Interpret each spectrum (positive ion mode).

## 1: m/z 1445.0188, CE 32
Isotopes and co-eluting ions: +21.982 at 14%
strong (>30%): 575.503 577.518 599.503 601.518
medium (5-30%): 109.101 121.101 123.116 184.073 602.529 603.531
Ion formula probably C79H148NO17P2+. Some main peaks are unassigned, so the spectrum may be mixed. RT = 588 s

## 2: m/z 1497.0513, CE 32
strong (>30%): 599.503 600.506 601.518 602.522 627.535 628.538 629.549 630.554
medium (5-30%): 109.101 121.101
Ion formula probably C83H152NO17P2+. Some main peaks are unassigned, so the spectrum may be mixed. RT = 586 s

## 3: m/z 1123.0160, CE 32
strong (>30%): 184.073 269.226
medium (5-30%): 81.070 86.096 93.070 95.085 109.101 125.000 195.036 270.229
Small ions: 109.101 C8H13+, 95.085 C7H11+, 93.070 C7H9+, 86.096 C5H12N+, 81.070 C6H9+. RT = 585 s

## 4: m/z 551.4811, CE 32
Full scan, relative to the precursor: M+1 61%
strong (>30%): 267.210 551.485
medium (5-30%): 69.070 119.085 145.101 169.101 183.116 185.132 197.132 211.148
Ion formula probably C38H63O2+. Estimated probability 0.55. RT = 589 s.
Assigned peaks: 551.485 C38H63O2+ precursor; 267.210 C20H27+; 211.148 C16H19+; 197.132 C15H17+; 185.132 C14H17+; 183.116 C14H15+; 169.101 C13H13+; 145.101 C11H13+; 119.085 C9H11+; 69.070 C5H9+
Possible structures for C38H62O2 [M+H]+ (probability): CCCCCCCCCCCCCCCCCC(=O)OCC=C(C)C=CC=C(C)C=CC1=C(C)C=CCC1(C)C (in silico), p=18%; none of these, p=82%

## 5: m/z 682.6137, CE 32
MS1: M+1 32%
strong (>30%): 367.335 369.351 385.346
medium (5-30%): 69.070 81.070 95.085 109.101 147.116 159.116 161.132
Tentatively the lipid CE 18:2;O (C45H76O3, [M+NH4]+). Estimated probability 0.57. RT = 588 s.
Assigned peaks: 385.346 C27H45O+; 369.351 C27H45+; 367.335 C27H43+; 161.132 C12H17+; 159.116 C12H15+; 147.116 C11H15+; 109.101 C8H13+; 95.085 C7H11+; 81.070 C6H9+; 69.070 C5H9+

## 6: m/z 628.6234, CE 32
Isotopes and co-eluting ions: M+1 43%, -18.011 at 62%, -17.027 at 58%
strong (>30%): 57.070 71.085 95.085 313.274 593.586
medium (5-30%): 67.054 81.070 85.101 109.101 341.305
Likely formula C39H78O4 ([M+NH4]+, ion C39H82NO4+). Likely class: Glycerolipids. Estimated probability 0.96. RT = 584 s.
Assigned peaks: 593.586 C39H77O3+ loss of H2O + NH3; 341.305 C21H41O3+; 313.274 C19H37O3+; 109.101 C8H13+; 95.085 C7H11+; 85.101 C6H13+; 81.070 C6H9+; 71.085 C5H11+; 67.054 C5H7+; 57.070 C4H9+

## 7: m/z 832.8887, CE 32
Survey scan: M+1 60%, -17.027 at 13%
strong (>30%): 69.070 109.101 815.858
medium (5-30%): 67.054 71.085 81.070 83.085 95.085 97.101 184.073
Losses from the precursor: NH3 to 815.858. Small ions: 109.101 C8H13+, 97.101 C7H13+, 95.085 C7H11+, 83.085 C6H11+, 81.070 C6H9+, 71.085 C5H11+, 69.070 C5H9+, 67.054 C5H7+. RT = 587 s

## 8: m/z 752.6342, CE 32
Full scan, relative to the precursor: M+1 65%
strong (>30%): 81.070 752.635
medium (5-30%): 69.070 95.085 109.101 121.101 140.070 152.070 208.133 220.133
Tentative formulas, best first: C52H82NO2+ (score 0.39, explains 100%). Small ions: 109.101 C8H13+, 95.085 C7H11+, 81.070 C6H9+, 69.070 C5H9+. RT = 590 s

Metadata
Species: Mus musculus
MS platform: Thermo Q Exactive HF hybrid Orbitrap
Run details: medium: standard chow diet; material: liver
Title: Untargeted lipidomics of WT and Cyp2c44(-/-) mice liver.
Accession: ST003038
